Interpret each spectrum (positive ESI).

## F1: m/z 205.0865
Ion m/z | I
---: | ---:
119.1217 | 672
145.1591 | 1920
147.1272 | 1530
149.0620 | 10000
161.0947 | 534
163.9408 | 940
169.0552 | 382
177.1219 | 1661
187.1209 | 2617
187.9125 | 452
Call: Best ion formula, uncertain: C12H13O3+. This scan alone may not settle the call. Much of the strong signal is not assigned to this ion. Eluted at 14.9 min.

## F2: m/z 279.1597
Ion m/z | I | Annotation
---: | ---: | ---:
149.0239 | 10000 | C8H5O3+
279.1579 | 778 | C16H23O4+ (precursor)
Call: C16H23O4+; most likely C16H22O4 as [M+H]+. No structure assigned. Class: Benzene and substituted derivatives. Confidence 0.84. Eluted at 14.4 min.
Structure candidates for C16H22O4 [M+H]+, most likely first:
Diisobutyl phthalate, CC(C)COC(=O)c1ccccc1C(=O)OCC(C)C, p=0.30
Dibutyl phthalate, CCCCOC(=O)c1ccccc1C(=O)OCCCC, p=0.06
Octyl hydrogen phthalate, CCCCCCCCOC(=O)c1ccccc1C(=O)O, p=0.06
not listed, p=0.58

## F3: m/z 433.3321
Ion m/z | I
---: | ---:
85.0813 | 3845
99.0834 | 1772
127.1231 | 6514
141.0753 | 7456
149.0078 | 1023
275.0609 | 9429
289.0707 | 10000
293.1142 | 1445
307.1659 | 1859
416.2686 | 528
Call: Best ion formula, uncertain: C27H45O4+. This scan alone may not settle the call. Much of the strong signal is not assigned to this ion. Eluted at 14.6 min.

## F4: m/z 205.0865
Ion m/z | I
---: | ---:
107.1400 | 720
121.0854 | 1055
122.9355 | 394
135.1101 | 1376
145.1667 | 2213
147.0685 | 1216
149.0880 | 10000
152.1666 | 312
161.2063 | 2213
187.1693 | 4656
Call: Best ion formula, uncertain: C12H13O3+. This scan alone may not settle the call. Much of the strong signal is not assigned to this ion. Eluted at 13.9 min.

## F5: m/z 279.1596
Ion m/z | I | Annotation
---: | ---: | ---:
149.0238 | 10000 | C8H5O3+
Call: C16H23O4+; most likely C16H22O4 as [M+H]+. No structure assigned. Class: Benzene and substituted derivatives. Confidence 0.78. Eluted at 14.7 min.
Structure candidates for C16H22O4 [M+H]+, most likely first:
Dibutyl phthalate, CCCCOC(=O)c1ccccc1C(=O)OCCCC, p=0.30
Octyl hydrogen phthalate, CCCCCCCCOC(=O)c1ccccc1C(=O)O, p=0.07
Diisobutyl phthalate, CC(C)COC(=O)c1ccccc1C(=O)OCC(C)C, p=0.06
not listed, p=0.57

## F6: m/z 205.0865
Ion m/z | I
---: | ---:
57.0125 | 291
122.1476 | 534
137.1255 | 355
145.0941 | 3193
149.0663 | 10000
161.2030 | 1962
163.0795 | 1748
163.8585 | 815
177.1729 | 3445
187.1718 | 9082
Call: Best ion formula, uncertain: C12H13O3+. This scan alone may not settle the call. Much of the strong signal is not assigned to this ion. Eluted at 14.1 min.

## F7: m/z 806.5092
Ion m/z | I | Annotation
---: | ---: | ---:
152.0074 | 718 | C3H3N3NaO3+
219.1752 | 567 | C15H23O+
241.1573 | 574 | C15H22NaO+
370.1753 | 2725 | C18H25N3NaO4+
371.1785 | 120 | 
588.3437 | 1780 | 
589.3458 | 145 | 
806.5105 | 10000 | C48H69N3NaO6+ (precursor)
Call: [M+Na]+ of C48H69N3O6; a weak lead is CC(C)Cc1cc(Cn2c(=O)n(Cc3cc(CC(C)C)c(O)c(C(C)(C)C)c3)c(=O)n(Cc3cc(CC(C)C)c(O)c(C(C)(C)C)c3)c2=O)cc(C(C)(C)C)c1O or something close to it. Class: Benzene and substituted derivatives. Confidence 0.51. Eluted at 14.2 min.
Structure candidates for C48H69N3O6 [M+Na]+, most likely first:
Irganox 3114, CC(C)(C)c1cc(Cn2c(=O)n(Cc3cc(C(C)(C)C)c(O)c(C(C)(C)C)c3)c(=O)n(Cc3cc(C(C)(C)C)c(O)c(C(C)(C)C)c3)c2=O)cc(C(C)(C)C)c1O, p=0.30
CC(C)Cc1cc(Cn2c(=O)n(Cc3cc(CC(C)C)c(O)c(C(C)(C)C)c3)c(=O)n(Cc3cc(CC(C)C)c(O)c(C(C)(C)C)c3)c2=O)cc(C(C)(C)C)c1O, p=0.03
not listed, p=0.67

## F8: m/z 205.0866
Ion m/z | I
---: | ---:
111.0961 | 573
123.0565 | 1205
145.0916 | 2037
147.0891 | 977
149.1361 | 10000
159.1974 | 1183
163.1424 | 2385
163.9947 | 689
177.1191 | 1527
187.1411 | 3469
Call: Composition C12H13O3+; not identified further. This scan alone may not settle the call. Much of the strong signal is not assigned to this ion. Eluted at 14.7 min.

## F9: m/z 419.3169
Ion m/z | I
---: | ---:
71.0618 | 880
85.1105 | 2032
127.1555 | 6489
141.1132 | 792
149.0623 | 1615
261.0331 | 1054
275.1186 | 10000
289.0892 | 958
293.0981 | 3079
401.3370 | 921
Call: Best ion formula, uncertain: C26H43O4+. This scan alone may not settle the call. Much of the strong signal is not assigned to this ion. Eluted at 13.6 min.

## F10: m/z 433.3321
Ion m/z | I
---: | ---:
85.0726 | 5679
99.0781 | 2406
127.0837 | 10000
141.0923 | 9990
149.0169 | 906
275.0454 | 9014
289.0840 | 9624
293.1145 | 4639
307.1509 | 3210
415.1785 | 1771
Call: Best ion formula, uncertain: C27H45O4+. This scan alone may not settle the call. Much of the strong signal is not assigned to this ion. Eluted at 14.0 min.

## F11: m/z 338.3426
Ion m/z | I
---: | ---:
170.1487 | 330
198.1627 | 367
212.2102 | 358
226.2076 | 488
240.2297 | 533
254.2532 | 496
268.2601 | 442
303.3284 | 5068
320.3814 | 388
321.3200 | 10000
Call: Composition C22H44NO+; not identified further. This scan alone may not settle the call. Eluted at 14.0 min.

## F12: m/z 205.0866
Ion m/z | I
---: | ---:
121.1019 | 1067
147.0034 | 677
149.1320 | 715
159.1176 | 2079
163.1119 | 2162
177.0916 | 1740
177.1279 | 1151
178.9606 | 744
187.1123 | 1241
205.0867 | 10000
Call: Best ion formula, uncertain: C12H13O3+. This scan alone may not settle the call. Eluted at 14.7 min.

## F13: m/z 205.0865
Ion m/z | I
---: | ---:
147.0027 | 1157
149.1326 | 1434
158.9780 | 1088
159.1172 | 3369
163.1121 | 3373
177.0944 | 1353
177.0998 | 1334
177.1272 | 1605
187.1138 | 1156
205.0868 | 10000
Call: Best ion formula, uncertain: C12H13O3+. This scan alone may not settle the call. Eluted at 14.0 min.

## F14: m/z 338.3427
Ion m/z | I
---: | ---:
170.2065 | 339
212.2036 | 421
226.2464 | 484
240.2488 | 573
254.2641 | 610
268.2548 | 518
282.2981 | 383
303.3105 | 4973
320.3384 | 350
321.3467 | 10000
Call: Composition C22H44NO+; not identified further. This scan alone may not settle the call. Eluted at 14.3 min.

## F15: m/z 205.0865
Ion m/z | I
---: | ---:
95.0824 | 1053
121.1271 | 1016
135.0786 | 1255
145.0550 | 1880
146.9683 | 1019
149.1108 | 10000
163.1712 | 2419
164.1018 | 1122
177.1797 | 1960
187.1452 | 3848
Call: Composition C12H13O3+; not identified further. This scan alone may not settle the call. Much of the strong signal is not assigned to this ion. Eluted at 13.6 min.

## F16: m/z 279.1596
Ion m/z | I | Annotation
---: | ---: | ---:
149.0238 | 10000 | C8H5O3+
279.1568 | 745 | C16H23O4+ (precursor)
Call: [M+H]+ of C16H22O4; a weak lead is Dibutyl phthalate, CCCCOC(=O)c1ccccc1C(=O)OCCCC or something close to it. Class: Benzene and substituted derivatives. Confidence 0.52. Eluted at 14.0 min.
Structure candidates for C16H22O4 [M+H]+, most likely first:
Dibutyl phthalate, CCCCOC(=O)c1ccccc1C(=O)OCCCC, p=0.52
Diisobutyl phthalate, CC(C)COC(=O)c1ccccc1C(=O)OCC(C)C, p=0.04
Octyl hydrogen phthalate, CCCCCCCCOC(=O)c1ccccc1C(=O)O, p=0.04
not listed, p=0.40

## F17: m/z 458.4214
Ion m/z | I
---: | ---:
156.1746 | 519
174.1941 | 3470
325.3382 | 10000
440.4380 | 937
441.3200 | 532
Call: Best ion formula, uncertain: C27H56NO4+. Eluted at 14.8 min.

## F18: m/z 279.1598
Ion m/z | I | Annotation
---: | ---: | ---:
149.0238 | 10000 | C8H5O3+
279.1572 | 858 | C16H23O4+ (precursor)
Call: [M+H]+ of C16H22O4; a weak lead is Dibutyl phthalate, CCCCOC(=O)c1ccccc1C(=O)OCCCC or something close to it. Class: Benzene and substituted derivatives. Confidence 0.52. Eluted at 13.5 min.
Structure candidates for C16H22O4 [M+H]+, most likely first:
Dibutyl phthalate, CCCCOC(=O)c1ccccc1C(=O)OCCCC, p=0.52
Diisobutyl phthalate, CC(C)COC(=O)c1ccccc1C(=O)OCC(C)C, p=0.07
MEHP, CCCCC(CC)COC(=O)c1ccccc1C(=O)O, p=0.05
not listed, p=0.36

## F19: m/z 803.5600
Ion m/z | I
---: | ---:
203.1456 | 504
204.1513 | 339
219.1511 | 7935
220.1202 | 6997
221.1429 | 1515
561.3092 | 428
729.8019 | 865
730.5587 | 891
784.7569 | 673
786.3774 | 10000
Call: Best ion formula, uncertain: C48H73N4O6+. The selected precursor is its M+2 isotope peak. Eluted at 14.4 min.

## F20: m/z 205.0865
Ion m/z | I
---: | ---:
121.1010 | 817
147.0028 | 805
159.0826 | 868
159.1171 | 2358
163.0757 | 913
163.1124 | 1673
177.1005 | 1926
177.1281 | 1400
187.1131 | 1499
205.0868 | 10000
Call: Best ion formula, uncertain: C12H13O3+. This scan alone may not settle the call. Eluted at 13.6 min.

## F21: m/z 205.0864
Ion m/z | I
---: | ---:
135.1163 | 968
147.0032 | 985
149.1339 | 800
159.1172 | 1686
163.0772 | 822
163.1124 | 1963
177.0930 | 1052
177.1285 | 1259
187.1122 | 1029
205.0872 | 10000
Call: Best ion formula, uncertain: C12H13O3+. This scan alone may not settle the call. Eluted at 14.4 min.

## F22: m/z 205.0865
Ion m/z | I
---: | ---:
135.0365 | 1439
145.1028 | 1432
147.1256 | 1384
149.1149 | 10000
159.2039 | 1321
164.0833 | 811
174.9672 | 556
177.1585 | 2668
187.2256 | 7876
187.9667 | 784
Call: Best ion formula, uncertain: C12H13O3+. This scan alone may not settle the call. Much of the strong signal is not assigned to this ion. Eluted at 13.4 min.

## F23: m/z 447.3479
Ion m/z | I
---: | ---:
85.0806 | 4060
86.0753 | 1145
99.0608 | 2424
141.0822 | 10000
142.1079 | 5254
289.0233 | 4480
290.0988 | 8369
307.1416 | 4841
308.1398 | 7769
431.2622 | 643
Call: Best ion formula, uncertain: C28H47O4+. This scan alone may not settle the call. Much of the strong signal is not assigned to this ion. Eluted at 14.7 min.

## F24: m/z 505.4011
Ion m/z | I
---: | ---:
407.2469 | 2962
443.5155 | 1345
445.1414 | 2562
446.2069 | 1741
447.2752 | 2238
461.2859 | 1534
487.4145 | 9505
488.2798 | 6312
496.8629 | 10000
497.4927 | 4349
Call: Best ion formula, uncertain: C30H53N2O4+. This scan alone may not settle the call. Much of the strong signal is not assigned to this ion. Eluted at 14.6 min.

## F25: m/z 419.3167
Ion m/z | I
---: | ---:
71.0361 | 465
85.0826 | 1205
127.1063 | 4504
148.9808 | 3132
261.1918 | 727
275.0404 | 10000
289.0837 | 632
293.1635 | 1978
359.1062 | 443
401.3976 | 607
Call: Composition C26H43O4+; not identified further. This scan alone may not settle the call. Much of the strong signal is not assigned to this ion. Eluted at 14.1 min.

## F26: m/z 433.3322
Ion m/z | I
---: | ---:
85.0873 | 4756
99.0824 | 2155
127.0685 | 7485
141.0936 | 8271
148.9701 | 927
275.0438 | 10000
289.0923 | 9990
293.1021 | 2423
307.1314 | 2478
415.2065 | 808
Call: Best ion formula, uncertain: C27H45O4+. This scan alone may not settle the call. Much of the strong signal is not assigned to this ion. Eluted at 14.4 min.

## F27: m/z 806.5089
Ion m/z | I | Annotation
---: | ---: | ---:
152.0072 | 651 | C3H3N3NaO3+
219.1749 | 497 | C15H23O+
241.1572 | 468 | C15H22NaO+
370.1750 | 2461 | C18H25N3NaO4+
588.3431 | 1689 | 
806.5099 | 10000 | C48H69N3NaO6+ (precursor)
Call: [M+Na]+ of C48H69N3O6; a weak lead is CC(C)Cc1cc(Cn2c(=O)n(Cc3cc(CC(C)C)c(O)c(C(C)(C)C)c3)c(=O)n(Cc3cc(CC(C)C)c(O)c(C(C)(C)C)c3)c2=O)cc(C(C)(C)C)c1O or something close to it. Class: Benzene and substituted derivatives. Confidence 0.51. Eluted at 14.3 min.
Structure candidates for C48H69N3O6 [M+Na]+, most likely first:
Irganox 3114, CC(C)(C)c1cc(Cn2c(=O)n(Cc3cc(C(C)(C)C)c(O)c(C(C)(C)C)c3)c(=O)n(Cc3cc(C(C)(C)C)c(O)c(C(C)(C)C)c3)c2=O)cc(C(C)(C)C)c1O, p=0.30
CC(C)Cc1cc(Cn2c(=O)n(Cc3cc(CC(C)C)c(O)c(C(C)(C)C)c3)c(=O)n(Cc3cc(CC(C)C)c(O)c(C(C)(C)C)c3)c2=O)cc(C(C)(C)C)c1O, p=0.03
not listed, p=0.67

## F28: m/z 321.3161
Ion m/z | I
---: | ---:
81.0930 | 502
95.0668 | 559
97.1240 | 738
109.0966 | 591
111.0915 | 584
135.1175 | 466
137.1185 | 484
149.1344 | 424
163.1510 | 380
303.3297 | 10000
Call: Best ion formula, uncertain: C22H41O+. Another ion of the same compound would help confirm this. Much of the strong signal is not assigned to this ion. Eluted at 13.8 min.

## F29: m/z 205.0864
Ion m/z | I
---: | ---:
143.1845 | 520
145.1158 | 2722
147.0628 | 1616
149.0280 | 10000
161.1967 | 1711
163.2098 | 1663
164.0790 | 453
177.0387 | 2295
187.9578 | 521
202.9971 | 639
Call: Best ion formula, uncertain: C12H13O3+. This scan alone may not settle the call. Much of the strong signal is not assigned to this ion. Eluted at 14.5 min.

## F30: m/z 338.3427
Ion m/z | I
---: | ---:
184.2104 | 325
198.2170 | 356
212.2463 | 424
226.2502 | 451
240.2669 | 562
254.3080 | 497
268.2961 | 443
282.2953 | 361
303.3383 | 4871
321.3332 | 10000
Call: Best ion formula, uncertain: C22H44NO+. This scan alone may not settle the call. Much of the strong signal is not assigned to this ion. Eluted at 13.7 min.

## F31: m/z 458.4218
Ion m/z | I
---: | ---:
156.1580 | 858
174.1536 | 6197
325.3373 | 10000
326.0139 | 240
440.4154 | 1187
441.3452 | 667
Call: Best ion formula, uncertain: C27H56NO4+. Eluted at 14.5 min.

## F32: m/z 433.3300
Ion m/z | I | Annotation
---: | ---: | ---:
98.9843 | 1880 | 
149.0238 | 10000 | C8H5O3+
167.0342 | 433 | C8H7O4+
208.9539 | 556 | 
210.9512 | 871 | 
260.7676 | 297 | 
274.0240 | 273 | 
279.6908 | 233 | 
323.6702 | 290 | 
401.2664 | 256 | 
Call: Best ion formula, uncertain: C27H45O4+. Confidence 0.58. Eluted at 13.8 min.
Structure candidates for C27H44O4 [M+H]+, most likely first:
2-O-decyl 1-O-nonyl benzene-1,2-dicarboxylate, CCCCCCCCCCOC(=O)c1ccccc1C(=O)OCCCCCCCCC, p=0.16
not listed, p=0.84

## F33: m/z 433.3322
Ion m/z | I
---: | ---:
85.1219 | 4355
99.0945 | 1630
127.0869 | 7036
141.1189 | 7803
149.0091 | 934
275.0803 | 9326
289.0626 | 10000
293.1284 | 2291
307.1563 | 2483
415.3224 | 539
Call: Best ion formula, uncertain: C27H45O4+. This scan alone may not settle the call. Much of the strong signal is not assigned to this ion. Eluted at 14.3 min.

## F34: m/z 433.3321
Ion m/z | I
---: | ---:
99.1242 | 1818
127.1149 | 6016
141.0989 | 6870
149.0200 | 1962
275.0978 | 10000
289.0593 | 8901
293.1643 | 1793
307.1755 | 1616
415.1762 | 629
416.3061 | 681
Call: Composition C27H45O4+; not identified further. This scan alone may not settle the call. Much of the strong signal is not assigned to this ion. Eluted at 14.8 min.

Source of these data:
Sample origin: Homo sapiens
MS platform: LTQ Velos ETD
Study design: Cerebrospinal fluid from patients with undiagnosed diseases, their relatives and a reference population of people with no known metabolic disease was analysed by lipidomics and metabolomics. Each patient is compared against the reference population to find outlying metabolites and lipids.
Material: cerebrospinal fluid
Clinical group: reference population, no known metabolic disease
Method: LC-MS/MS lipidomics, positive mode
Title: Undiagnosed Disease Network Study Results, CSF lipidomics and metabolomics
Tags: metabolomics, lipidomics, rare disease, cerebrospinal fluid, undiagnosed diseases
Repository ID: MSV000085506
